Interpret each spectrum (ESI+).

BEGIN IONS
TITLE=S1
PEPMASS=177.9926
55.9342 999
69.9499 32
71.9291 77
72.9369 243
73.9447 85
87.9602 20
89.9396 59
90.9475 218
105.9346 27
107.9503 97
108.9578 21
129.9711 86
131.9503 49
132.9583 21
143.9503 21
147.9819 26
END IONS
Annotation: Likely inorganic or metal-containing ion. (p = 0.80). RT 63 s.

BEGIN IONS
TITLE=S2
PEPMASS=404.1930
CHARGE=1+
83.0602 25
95.0601 80 C5H7N2+
110.0711 212 C5H8N3+
124.0868 188 C6H10N3+
134.0963 999 C9H12N+
136.0868 63 C7H10N3+
153.1134 23
156.0766 413 C6H10N3O2+
168.0769 57 C7H10N3O2+
197.1035 137 C8H13N4O2+
209.1036 54 C9H13N4O2+ (C10H13NO3 lost)
225.0988 191 C9H13N4O3+ (C10H13NO2 lost)
243.1093 133 C9H15N4O4+ (C10H11NO lost)
249.1239 62 C13H17N2O3+ (C6H9N3O2 lost)
253.0941 86
END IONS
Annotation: [M+H]+ of C19H25N5O5; a weak lead is CNC(Cc1ccccc1)C(=O)NC(CNC(Cc1c[nH]cn1)C(=O)O)C(=O)O or something close to it. Likely class: Carboxylic acids and derivatives. (p = 0.68). RT 68 s.
Possible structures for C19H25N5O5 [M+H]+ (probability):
CNC(Cc1ccccc1)C(=O)NC(CNC(Cc1c[nH]cn1)C(=O)O)C(=O)O: 68%
none of these: 32%

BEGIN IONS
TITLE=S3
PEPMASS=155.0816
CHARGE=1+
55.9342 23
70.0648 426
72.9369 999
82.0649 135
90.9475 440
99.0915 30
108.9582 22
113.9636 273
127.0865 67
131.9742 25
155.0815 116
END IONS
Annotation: Ion formula probably C7H11N2O2+. Much of the strong signal is not assigned to this ion. RT 37 s.

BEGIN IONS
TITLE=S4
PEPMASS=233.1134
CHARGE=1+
56.0493 55 C3H6N+ (C6H11NO5 lost)
58.0649 999 C3H8N+ (C6H9NO5 lost)
69.0696 23
72.0805 30
84.0442 776 C4H6NO+ (C5H11NO4 lost)
86.0962 179 C5H12N+ (C4H5NO5 lost)
104.0704 207 C4H10NO2+ (C5H7NO3 lost)
130.0498 97 C5H8NO3+ (C4H9NO2 lost)
142.0863 43 C7H12NO2+ (C2H5NO3 lost)
170.0814 114 C8H12NO3+ (CH5NO2 lost)
END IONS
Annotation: Likely gamma-Glutamyl-2-aminobutyric acid, CCC(NC(=O)CCC(N)C(=O)O)C(=O)O (C9H16N2O5, [M+H]+). (p = 0.83). RT 69 s.
Possible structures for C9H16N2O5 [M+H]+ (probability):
gamma-Glutamyl-2-aminobutyric acid, CCC(NC(=O)CCC(N)C(=O)O)C(=O)O: 83%
none of these: 17%

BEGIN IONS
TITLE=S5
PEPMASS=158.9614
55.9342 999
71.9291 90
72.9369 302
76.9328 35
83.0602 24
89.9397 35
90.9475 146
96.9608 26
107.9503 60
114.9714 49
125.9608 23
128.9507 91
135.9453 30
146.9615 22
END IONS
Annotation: Likely inorganic or metal-containing ion. (p = 0.80). RT 33 s.

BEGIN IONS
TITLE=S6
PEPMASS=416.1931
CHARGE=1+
70.0649 27
95.0602 235 C5H7N2+
124.0869 80 C6H10N3+
134.0964 999 C9H12N+
136.0869 33
146.0966 21
156.0768 44 C6H10N3O2+
168.0769 108 C7H10N3O2+
179.1181 50 C10H15N2O+
180.0771 87 C8H10N3O2+
249.1239 64 C13H17N2O3+ (C7H9N3O2 lost)
255.1093 61 C10H15N4O4+ (C10H11NO lost)
278.1508 45
END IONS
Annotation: Ion formula probably C20H26N5O5+. (p = 0.68). RT 53 s.

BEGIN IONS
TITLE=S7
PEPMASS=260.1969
84.0442 194 C4H6NO+ (C8H20N2O2 lost)
84.0806 999 C5H10N+ (C7H16N2O3 lost)
86.0962 419 C5H12N+ (C7H14N2O3 lost)
129.1022 83 C6H13N2O+ (C6H13NO2 lost)
130.0498 409 C5H8NO3+ (C7H18N2 lost)
130.0862 48 C6H12NO2+ (C6H14N2O lost)
134.0965 25
147.0765 232 C5H11N2O3+ (C7H15N lost)
147.1128 50 C6H15N2O2+ (C6H11NO lost)
END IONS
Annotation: [M+H]+ of C12H25N3O3; probably H-Lys-Leu-OH, CC(C)CC(NC(=O)C(N)CCCCN)C(=O)O or a near isomer. (p = 0.76). RT 70 s.
Possible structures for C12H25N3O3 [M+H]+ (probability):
Lysyl-Isoleucine, CCC(C)C(NC(=O)C(N)CCCCN)C(=O)O: 9%
isoleucyl-lysine, CCC(C)C(N)C(=O)NC(CCCCN)C(=O)O: 5%
H-Lys-Leu-OH, CC(C)CC(NC(=O)C(N)CCCCN)C(=O)O: 5%
6-amino-2-(2-aminohexanoylamino)hexanoic acid, CCCCC(N)C(=O)NC(CCCCN)C(=O)O: 3%
none of these: 78%

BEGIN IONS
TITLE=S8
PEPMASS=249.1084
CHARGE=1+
56.0493 523 C3H6N+ (C6H11NO6 lost)
74.0597 999 C3H8NO+ (C6H9NO5 lost)
84.0441 963 C4H6NO+ (C5H11NO5 lost)
85.0283 31
102.0547 592 C4H8NO2+ (C5H9NO4 lost)
112.0755 30
120.0653 524 C4H10NO3+ (C5H7NO3 lost)
124.0748 21
130.0496 154 C5H8NO3+ (C4H9NO3 lost)
140.0704 80 C7H10NO2+ (C2H7NO4 lost)
148.0604 27
185.0919 35
186.0759 65 C8H12NO4+ (CH5NO2 lost)
231.0961 23
END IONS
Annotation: Likely gamma-glutamylthreonine, CC(O)C(NC(=O)CCC(N)C(=O)O)C(=O)O (C9H16N2O6, [M+H]+). Likely class: Carboxylic acids and derivatives. (p = 0.77). RT 63 s.
Possible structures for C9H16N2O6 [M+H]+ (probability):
gamma-glutamylthreonine, CC(O)C(NC(=O)CCC(N)C(=O)O)C(=O)O: 77%
none of these: 23%

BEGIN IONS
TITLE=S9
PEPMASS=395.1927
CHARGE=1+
98.0605 21
120.0815 120 C8H10N+
129.0666 64 C5H9N2O2+
130.0507 44 C5H8NO3+
134.0973 999 C9H12N+
171.0778 93
200.0566 33
217.0836 121 C11H11N3O2+•
244.0949 28
249.1256 55
END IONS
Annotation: C18H27N4O6+; most likely C18H26N4O6 as [M+H]+. No structure assigned. A better scan would help confirm this. (p = 0.91). RT 74 s.

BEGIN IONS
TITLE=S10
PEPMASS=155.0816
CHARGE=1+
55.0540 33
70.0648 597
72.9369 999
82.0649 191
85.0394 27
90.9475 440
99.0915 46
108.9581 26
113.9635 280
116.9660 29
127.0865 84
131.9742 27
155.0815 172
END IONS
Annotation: Ion formula probably C7H11N2O2+. Much of the strong signal is not assigned to this ion. RT 63 s.

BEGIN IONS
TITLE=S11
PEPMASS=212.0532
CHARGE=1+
55.0177 999 C3H3O+ (C4H8NNaO4 lost)
70.0648 366 C4H8N+ (C3H3NaO5 lost)
71.0684 89
80.0495 103 C5H6N+ (C2H5NaO5 lost)
82.0649 206 C5H8N+ (C2H3NaO5 lost)
83.0127 134 C4H3O2+ (C3H8NNaO3 lost)
84.0441 246 C4H6NO+ (C3H5NaO4 lost)
84.0806 373 C5H10N+ (C2HNaO5 lost)
85.0284 100 C4H5O2+ (C3H6NNaO3 lost)
109.0757 104
110.0601 160 C6H8NO+ (CH3NaO4 lost)
111.0634 163
120.0808 167
125.0709 188
132.0808 159
134.0601 295
138.0551 279 C7H8NO2+ (H3NaO3 lost)
148.0755 356
152.0712 92
166.0982 97
176.0708 613
194.0810 144
END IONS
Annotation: Likely N-acetyl-dl-glutamic acid, CC(=O)NC(CCC(=O)O)C(=O)O (C7H11NO5, [M+Na]+). Another ion of the same compound would help confirm this. (p = 0.78). RT 69 s.

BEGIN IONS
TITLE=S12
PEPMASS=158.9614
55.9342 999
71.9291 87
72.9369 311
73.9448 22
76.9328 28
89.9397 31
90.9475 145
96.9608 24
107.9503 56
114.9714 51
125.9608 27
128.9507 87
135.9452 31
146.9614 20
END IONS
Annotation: Likely inorganic or metal-containing ion. (p = 0.80). RT 37 s.

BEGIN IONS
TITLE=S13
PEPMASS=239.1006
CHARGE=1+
55.9344 83
57.0698 38
70.0650 160 C4H8N+ (C5H8NNaO4 lost)
83.0603 45 C4H7N2+ (C5H9NaO4 lost)
84.0806 63 C5H10N+ (C4H6NNaO4 lost)
85.0283 54 C4H5O2+ (C5H11N2NaO2 lost)
89.0599 66 C4H9O2+ (C5H7N2NaO2 lost)
91.0541 245 C7H7+ (C2H9N2NaO4 lost)
94.0287 91 C5H4NO+ (C4H12NNaO3 lost)
108.0444 113 C6H6NO+ (C3H10NNaO3 lost)
110.0601 47 C6H8NO+ (C3H8NNaO3 lost)
110.0713 40
119.0492 251 C8H7O+ (CH9N2NaO3 lost)
121.0649 47 C8H9O+ (CH7N2NaO3 lost)
134.0962 79
136.0758 999 C8H10NO+ (CH6NNaO3 lost)
151.0844 349 C6H12N2NaO+ (C3H4O3 lost)
152.0678 111 C6H11NNaO2+ (C3H5NO2 lost)
171.9225 38
180.0657 41 C9H10NO3+ (H6NNaO lost)
197.0898 42 C7H14N2NaO3+ (C2H2O lost)
239.1014 214 C9H16N2NaO4+ precursor
END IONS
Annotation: Likely 2,5-Bis(acetylamino)pentanoic acid, CC(=O)NCCCC(NC(C)=O)C(=O)O (C9H16N2O4, [M+Na]+). A better scan would help confirm this. (p = 0.86). RT 70 s.
Possible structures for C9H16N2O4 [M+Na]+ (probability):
2,5-Bis(acetylamino)pentanoic acid, CC(=O)NCCCC(NC(C)=O)C(=O)O: 86%
none of these: 14%

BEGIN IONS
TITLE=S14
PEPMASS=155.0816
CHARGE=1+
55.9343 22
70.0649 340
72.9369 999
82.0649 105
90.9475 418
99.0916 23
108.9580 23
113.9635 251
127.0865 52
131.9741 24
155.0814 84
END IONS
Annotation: Ion formula probably C7H11N2O2+. Much of the strong signal is not assigned to this ion. RT 33 s.

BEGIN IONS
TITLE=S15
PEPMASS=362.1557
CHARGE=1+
70.0649 94 C4H8N+
72.0806 75 C4H10N+
74.0599 45 C3H8NO+
82.0650 107 C5H8N+
84.0442 110 C4H6NO+
84.0806 191 C5H10N+
90.0549 31
100.0392 36
102.0550 50 C4H8NO2+
126.0915 40 C7H12NO+
128.0705 999 C6H10NO2+
129.0741 80
129.1023 28
130.0497 81 C5H8NO3+
150.0772 33
154.0862 53 C8H12NO2+
159.0755 27
160.0601 31
173.0917 45 C7H13N2O3+ (C7H11NO5 lost)
174.0946 52
182.0810 29
200.0920 98 C9H14NO4+ (C5H10N2O4 lost)
END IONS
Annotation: Ion formula probably C14H24N3O8+. A better scan would help confirm this. (p = 0.70). RT 65 s.

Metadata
Sample origin: Amycolatopsis japonicum
Mass spectrometer: Orbitrap ID-X
Preparation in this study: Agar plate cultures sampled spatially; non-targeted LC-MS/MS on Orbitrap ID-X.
Setting: agar plate
Dataset: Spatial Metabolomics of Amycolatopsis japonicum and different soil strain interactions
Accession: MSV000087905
